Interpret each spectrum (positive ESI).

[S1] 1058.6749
[343.311,3]
[360.338,3]
[899.657,2]
[917.662,3]
[918.664,2]
[936.654,4]
[953.685,2]
[954.665,9] <C53H94O14+•>
[955.668,2]
[959.674,5] <C51H95N2O14+ loss of C3HNO3>
[960.668,4]
[964.644,2]
[972.668,2]
[977.686,5]
[978.664,17] <C53H92N3O13+ loss of CH4O4>
[979.663,4]
[995.697,11]
[996.674,42] <C53H94N3O14+ loss of CH2O3>
[997.675,11]
[1003.664,2]
[1004.659,5] <C51H94N3O16+ loss of C3H2O>
[1013.707,24]
[1014.685,85] <C53H96N3O15+ loss of CO2>
[1015.686,25]
[1021.674,5]
[1022.654,18] <C54H92N3O15+ loss of 2 H2O>
[1023.655,4]
[1039.686,11]
[1040.666,37]
[1040.799,2]
[1041.666,10]
[1058.675,100] <C54H96N3O17+ (precursor)>
Call: Likely Niphithricin A, Copiamycin, CNC(=N)NCCCC=CCCCC(C)CC(C)C1OC(=O)C=CC(C)C(O)CC(O)C(C)C(O)CCC(C)C(O)CC2(O)OC(CC(OC(=O)CC(=O)O)CC(O)CC(O)C(C)C(O)C=CC1C)CC(O)C2O or a close isomer (C54H95N3O17, [M+H]+). RT = 6.7 min.
Structure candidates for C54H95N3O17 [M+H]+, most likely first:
Niphithricin A, Copiamycin, CNC(=N)NCCCC=CCCCC(C)CC(C)C1OC(=O)C=CC(C)C(O)CC(O)C(C)C(O)CCC(C)C(O)CC2(O)OC(CC(OC(=O)CC(=O)O)CC(O)CC(O)C(C)C(O)C=CC1C)CC(O)C2O: 0.35
not listed: 0.65

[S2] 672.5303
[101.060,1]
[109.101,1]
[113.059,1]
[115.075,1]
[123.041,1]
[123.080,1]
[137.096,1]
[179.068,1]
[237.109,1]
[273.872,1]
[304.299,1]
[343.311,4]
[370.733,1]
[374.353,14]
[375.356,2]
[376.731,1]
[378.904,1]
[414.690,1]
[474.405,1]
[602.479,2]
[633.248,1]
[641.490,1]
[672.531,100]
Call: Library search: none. No confident formula. Small ions: 123.080 C8H11O+, 115.075 C6H11O2+, 113.059 C6H9O2+, 109.101 C8H13+, 101.060 C5H9O2+. RT = 6.7 min

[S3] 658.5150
[101.060,1]
[109.065,1]
[111.080,2] <C7H11O+>
[113.059,2] <C6H9O2+>
[119.085,1]
[123.041,1]
[123.080,1] <C8H11O+>
[131.070,1]
[137.057,1]
[139.075,1]
[181.083,1]
[195.099,1]
[197.078,1]
[209.078,1]
[255.120,1]
[329.157,1]
[329.296,1]
[343.311,2] <C23H39N2+>
[360.337,35] <C23H42N3+>
[361.341,3]
[452.332,1]
[658.515,100] <C39H68N3O5+ (precursor)>
Call: Tentative composition C39H68N3O5+. RT = 6.8 min

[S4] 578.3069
[107.085,16] <C8H11+>
[123.080,7] <C8H11O+>
[145.101,7] <C11H13+>
[159.081,6] <C11H11O+>
[159.117,80] <C12H15+>
[169.101,11] <C13H13+>
[172.088,21] <C12H12O+•>
[175.075,6] <C11H11O2+>
[187.112,100] <C13H15O+>
[188.115,6]
[192.102,8] <C11H14NO2+>
[219.138,6] <C14H19O2+>
[246.076,5] <C13H12NO4+>
[270.112,7] <C16H16NO3+>
[282.112,8] <C17H16NO3+>
[300.123,11] <C17H18NO4+>
[302.138,5] <C17H20NO4+>
[352.154,20]
[358.180,12]
[360.144,44] <C19H22NO6+>
[361.148,6]
[374.159,6] <C20H24NO6+>
[376.190,27]
[386.176,16]
[390.206,13]
[404.186,13]
[408.217,14]
[418.201,33] <C26H28NO4+>
[436.212,36] <C26H30NO5+>
[437.216,6]
[450.228,6] <C27H32NO5+>
[468.238,7] <C27H34NO6+>
[480.347,7]
[498.358,20]
[516.368,7]
[560.395,19]
Call: C29H44N3O9+; most likely C29H40N2O9 as [M+NH4]+. No structure assigned. RT = 6.6 min.
Structure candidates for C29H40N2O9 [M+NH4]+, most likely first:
Geldanamycin, COC1=C2CC(C)CC(OC)C(O)C(C)C=C(C)C(OC(N)=O)C(OC)C=CC=C(C)C(=O)NC(=CC1=O)C2=O: 0.24
Herbimycin C, COC1C=CC=C(C)C(=O)NC2=CC(=O)C=C(C2=O)C(OC)C(C)CC(OC)C(O)C(C)C=C(C)C1OC(N)=O: 0.06
not listed: 0.70

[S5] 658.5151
[101.060,1] <C5H9O2+>
[111.080,4] <C7H11O+>
[113.060,2] <C6H9O2+>
[115.075,2] <C6H11O2+>
[119.086,1] <C9H11+>
[121.101,2] <C9H13+>
[122.863,1]
[123.041,3]
[123.080,4] <C8H11O+>
[149.096,1] <C10H13O+>
[343.311,2] <C23H39N2+>
[360.337,28] <C23H42N3+>
[361.341,2]
[386.655,1]
[393.145,1]
[460.389,1] <C28H50N3O2+>
[557.373,1]
[658.515,100] <C39H68N3O5+ (precursor)>
Call: Tentative composition C39H68N3O5+. RT = 6.9 min

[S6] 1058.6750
[109.065,4] <C7H9O+>
[111.081,5] <C7H11O+>
[120.872,3]
[123.080,5] <C8H11O+>
[356.284,3]
[568.837,3]
[587.958,3]
[601.596,3]
[694.151,4]
[775.625,4] <C51H83O5+>
[776.569,3]
[840.479,3]
[885.641,6] <C48H89N2O12+>
[903.649,4]
[945.656,7]
[946.662,4]
[954.665,9] <C53H94O14+•>
[960.670,3]
[963.667,6]
[964.670,5]
[978.656,14]
[981.678,5]
[989.650,6] <C51H93N2O16+ loss of C3H3NO>
[996.672,43] <C53H94N3O14+ loss of CH2O3>
[997.676,14]
[1007.662,6]
[1008.663,4]
[1013.701,6]
[1014.683,87] <C53H96N3O15+ loss of CO2>
[1015.689,19]
[1022.644,13]
[1025.665,6]
[1040.661,33] <C54H94N3O16+ loss of H2O>
[1041.666,13]
[1049.202,3]
[1058.673,100] <C54H96N3O17+ (precursor)>
Call: Likely Niphithricin A, Copiamycin, CNC(=N)NCCCC=CCCCC(C)CC(C)C1OC(=O)C=CC(C)C(O)CC(O)C(C)C(O)CCC(C)C(O)CC2(O)OC(CC(OC(=O)CC(=O)O)CC(O)CC(O)C(C)C(O)C=CC1C)CC(O)C2O or a close isomer (C54H95N3O17, [M+H]+). RT = 6.9 min.
Structure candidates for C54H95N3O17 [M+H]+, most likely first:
Niphithricin A, Copiamycin, CNC(=N)NCCCC=CCCCC(C)CC(C)C1OC(=O)C=CC(C)C(O)CC(O)C(C)C(O)CCC(C)C(O)CC2(O)OC(CC(OC(=O)CC(=O)O)CC(O)CC(O)C(C)C(O)C=CC1C)CC(O)C2O: 0.34
not listed: 0.66

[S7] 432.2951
[102.055,33] <C4H8NO2+>
[111.117,4] <C8H15+>
[120.065,100] <C4H10NO3+>
[121.069,2]
[121.101,4] <C9H13+>
[139.112,15] <C9H15O+>
[144.065,2]
[157.122,2]
[212.164,7] <C12H22NO2+>
[230.175,2]
[240.159,14] <C13H22NO3+>
[258.170,44] <C13H24NO4+>
[259.173,3]
[276.180,9] <C13H26NO5+>
Call: Likely CCC(C)CCC(O)CC(=O)OC(CCCCC(C)C)CC(=O)NC(CO)C(=O)O or a close isomer (C22H41NO7, [M+H]+). Class: Carboxylic acids and derivatives. RT = 6.7 min

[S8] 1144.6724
[329.295,4] <C22H37N2+>
[343.311,3] <C23H39N2+>
[360.338,5] <C23H42N3+>
[561.590,2]
[638.320,2]
[676.525,3] <C39H70N3O6+>
[792.361,3]
[942.643,5] <C53H88N3O11+>
[960.650,11] <C53H90N3O12+>
[978.664,9] <C53H92N3O13+>
[996.672,13] <C53H94N3O14+>
[997.677,3]
[1002.663,8] <C55H92N3O13+>
[1003.648,3]
[1004.643,3]
[1014.685,2]
[1020.671,29] <C55H94N3O14+>
[1021.676,8]
[1037.675,3]
[1038.683,83] <C55H96N3O15+>
[1039.690,18] <C55H97N3O15+•>
[1040.661,9] <C54H94N3O16+>
[1046.651,6] <C56H92N3O15+ loss of CH6O5>
[1055.681,3]
[1056.692,55] <C55H98N3O16+ loss of C2O4>
[1057.696,14]
[1058.677,3]
[1058.905,2]
[1064.661,23] <C56H94N3O16+ loss of CH4O4>
[1065.678,4]
[1082.672,55] <C56H96N3O17+ loss of CH2O3>
[1083.677,10]
[1100.683,78] <C56H98N3O18+ loss of CO2>
[1101.687,20]
[1126.661,12] <C57H96N3O19+ loss of H2O>
[1144.672,100] <C57H98N3O20+ (precursor)>
Call: Tentative composition C57H98N3O20+. RT = 6.7 min

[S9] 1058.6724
[343.311,2]
[360.337,2]
[936.651,3]
[954.661,9] <C51H92N3O13+>
[955.666,2]
[960.653,3]
[964.647,3]
[978.662,19] <C53H92N3O13+ loss of CH4O4>
[979.665,5]
[982.655,2]
[996.672,49] <C53H94N3O14+ loss of CH2O3>
[997.676,14]
[1008.636,2]
[1013.706,4]
[1014.683,98] <C53H96N3O15+ loss of CO2>
[1015.686,27]
[1022.651,19] <C54H92N3O15+ loss of 2 H2O>
[1023.655,6]
[1026.646,4]
[1040.662,42] <C54H94N3O16+ loss of H2O>
[1041.665,13]
[1058.673,100] <C54H96N3O17+ (precursor)>
Call: Likely Niphithricin A, Copiamycin, CNC(=N)NCCCC=CCCCC(C)CC(C)C1OC(=O)C=CC(C)C(O)CC(O)C(C)C(O)CCC(C)C(O)CC2(O)OC(CC(OC(=O)CC(=O)O)CC(O)CC(O)C(C)C(O)C=CC1C)CC(O)C2O or a close isomer (C54H95N3O17, [M+H]+). RT = 6.6 min.
Structure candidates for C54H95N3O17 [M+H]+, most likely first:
Niphithricin A, Copiamycin, CNC(=N)NCCCC=CCCCC(C)CC(C)C1OC(=O)C=CC(C)C(O)CC(O)C(C)C(O)CCC(C)C(O)CC2(O)OC(CC(OC(=O)CC(=O)O)CC(O)CC(O)C(C)C(O)C=CC1C)CC(O)C2O: 0.36
not listed: 0.64

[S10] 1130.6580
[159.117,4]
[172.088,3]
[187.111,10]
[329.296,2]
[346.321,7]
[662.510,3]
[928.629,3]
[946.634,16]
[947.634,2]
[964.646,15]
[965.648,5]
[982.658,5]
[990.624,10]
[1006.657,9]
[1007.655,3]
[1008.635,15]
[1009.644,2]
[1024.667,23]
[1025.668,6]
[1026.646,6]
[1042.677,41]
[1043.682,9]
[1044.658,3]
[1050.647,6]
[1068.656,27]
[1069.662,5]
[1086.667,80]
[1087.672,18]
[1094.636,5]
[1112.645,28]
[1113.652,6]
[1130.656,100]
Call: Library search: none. No confident formula. Neutral losses: CO2 to 1086.667. Small ions: 159.117 C12H15+. RT = 6.8 min

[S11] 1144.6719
[329.295,3]
[343.310,4] <C23H39N2+>
[360.337,8] <C23H42N3+>
[522.245,7]
[523.250,4]
[583.262,7]
[584.265,3]
[676.526,5] <C39H70N3O6+>
[882.619,2]
[942.640,6] <C53H88N3O11+>
[960.651,9] <C53H90N3O12+>
[978.662,12] <C53H92N3O13+>
[984.650,4]
[996.671,15] <C53H94N3O14+>
[997.675,3]
[1002.661,15] <C55H92N3O13+>
[1014.683,3]
[1020.672,39] <C55H94N3O14+>
[1021.675,10]
[1022.650,3]
[1038.682,93] <C55H96N3O15+>
[1039.686,24]
[1040.661,9] <C54H94N3O16+>
[1046.648,3]
[1056.693,57] <C55H98N3O16+ loss of C2O4>
[1057.696,14]
[1058.672,4] <C54H96N3O17+ loss of C3H2O3>
[1064.661,25] <C56H94N3O16+ loss of CH4O4>
[1065.665,7]
[1082.672,56] <C56H96N3O17+ loss of CH2O3>
[1083.675,14]
[1100.682,90] <C56H98N3O18+ loss of CO2>
[1101.686,24]
[1126.661,11] <C57H96N3O19+ loss of H2O>
[1127.666,3]
[1144.672,100] <C57H98N3O20+ (precursor)>
Call: Tentative composition C57H98N3O20+. RT = 6.6 min

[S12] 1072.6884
[123.080,3]
[343.311,4]
[360.335,2]
[454.277,3]
[472.079,2]
[630.484,2]
[676.528,3]
[864.243,2]
[909.301,2]
[918.639,7] <C51H88N3O11+>
[936.650,8] <C51H90N3O12+>
[943.621,3]
[954.661,3]
[960.656,9]
[961.638,3]
[968.677,4] <C52H94N3O13+>
[978.661,47] <C53H92N3O13+ loss of C2H6O4>
[979.665,14]
[992.675,4]
[996.672,100] <C53H94N3O14+ loss of C2H4O3>
[997.675,33]
[1004.635,3]
[1006.582,2]
[1010.688,15] <C54H96N3O14+ loss of CH2O3>
[1011.689,3]
[1022.651,51] <C54H92N3O15+ loss of CH6O2>
[1023.655,12]
[1028.596,4]
[1028.698,45] <C54H98N3O15+ loss of CO2>
[1029.697,8]
[1036.665,4] <C55H94N3O15+ loss of 2 H2O>
[1040.662,100] <C54H94N3O16+ loss of CH4O>
[1041.663,22]
[1054.679,11] <C55H96N3O16+ loss of H2O>
[1055.671,4]
[1072.690,37] <C55H98N3O17+ (precursor)>
Call: C55H98N3O17+; most likely C55H97N3O17 as [M+H]+. No structure assigned. Class: Macrolides and analogues. RT = 6.7 min

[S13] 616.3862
[107.085,8] <C8H11+>
[119.085,12] <C9H11+>
[121.101,9] <C9H13+>
[123.041,8]
[123.080,20] <C8H11O+>
[125.096,16] <C8H13O+>
[126.055,14] <C6H8NO2+>
[133.101,14] <C10H13+>
[144.029,10] <C5H6NO4+>
[145.101,9] <C11H13+>
[149.096,15] <C10H13O+>
[151.111,8] <C10H15O+>
[152.034,13] <C7H6NO3+>
[159.117,13] <C12H15+>
[161.132,32] <C12H17+>
[170.045,47] <C7H8NO4+>
[187.111,12] <C13H15O+>
[187.148,17] <C14H19+>
[254.118,8] <C16H16NO2+>
[268.133,8] <C17H18NO2+>
[286.144,12] <C17H20NO3+>
[294.148,13] <C19H20NO2+>
[312.159,40] <C19H22NO3+>
[314.175,14] <C19H24NO3+>
[339.232,7] <C23H31O2+>
[340.190,39] <C21H26NO3+>
[342.206,25] <C21H28NO3+>
[446.268,55]
[447.272,8]
[464.279,100]
[465.283,15]
[482.290,17] <C29H40NO5+>
[544.342,23] <C35H46NO4+ loss of H8O4>
[562.352,22] <C35H48NO5+ loss of 3 H2O>
[580.363,13] <C35H50NO6+ loss of 2 H2O>
[598.372,8] <C35H52NO7+ loss of H2O>
Call: C35H54NO8+; most likely C35H53NO8 as [M+H]+. No structure assigned. RT = 6.7 min

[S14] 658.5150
[113.060,1]
[121.101,1]
[123.080,2] <C8H11O+>
[209.078,1]
[304.300,1]
[329.295,1] <C22H37N2+>
[343.311,1] <C23H39N2+>
[360.337,29] <C23H42N3+>
[361.341,3]
[460.389,1]
[658.515,100] <C39H68N3O5+ (precursor)>
Call: Tentative composition C39H68N3O5+. RT = 6.7 min

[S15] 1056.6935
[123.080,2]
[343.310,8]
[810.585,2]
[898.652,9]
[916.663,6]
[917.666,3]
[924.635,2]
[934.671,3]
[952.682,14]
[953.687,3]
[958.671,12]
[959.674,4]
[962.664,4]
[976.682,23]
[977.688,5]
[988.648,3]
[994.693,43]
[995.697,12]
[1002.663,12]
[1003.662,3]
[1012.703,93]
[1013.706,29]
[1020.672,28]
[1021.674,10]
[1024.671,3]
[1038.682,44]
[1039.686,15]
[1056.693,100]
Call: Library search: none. No confident formula. Neutral losses: H2O to 1038.682, 2 H2O to 1020.672, CO2 to 1012.703, 3 H2O to 1002.663. RT = 6.7 min

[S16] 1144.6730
[343.310,3]
[360.336,5] <C23H42N3+>
[676.526,3]
[960.650,14] <C53H90N3O12+>
[961.654,3]
[978.662,17] <C53H92N3O13+>
[979.665,3]
[996.672,10] <C53H94N3O14+>
[997.671,2]
[1004.641,10] <C54H90N3O14+>
[1005.647,2]
[1014.680,3]
[1020.672,9] <C55H94N3O14+>
[1021.680,2]
[1022.651,13] <C54H92N3O15+>
[1023.652,3]
[1038.682,35] <C55H96N3O15+>
[1039.686,8]
[1040.662,7] <C54H94N3O16+>
[1041.665,2]
[1056.693,63] <C55H98N3O16+ loss of C2O4>
[1057.695,14]
[1058.672,4] <C54H96N3O17+ loss of C3H2O3>
[1064.662,7] <C56H94N3O16+ loss of CH4O4>
[1082.672,38] <C56H96N3O17+ loss of CH2O3>
[1083.674,8]
[1100.683,96] <C56H98N3O18+ loss of CO2>
[1101.686,23]
[1108.651,6] <C57H94N3O18+ loss of 2 H2O>
[1109.649,2]
[1126.662,31] <C57H96N3O19+ loss of H2O>
[1127.664,9]
[1144.672,100] <C57H98N3O20+ (precursor)>
Call: Tentative composition C57H98N3O20+. RT = 6.8 min

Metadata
Organism: Streptomyces sp.
Acquired on: Q Exactive
Medium: ISP-2 agar
Extract: methanol
Time: 14 days
Material: culture extract
Method: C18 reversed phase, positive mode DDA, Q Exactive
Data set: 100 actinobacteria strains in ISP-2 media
Keywords: Streptomyces, Natural Products, Actinobacteria
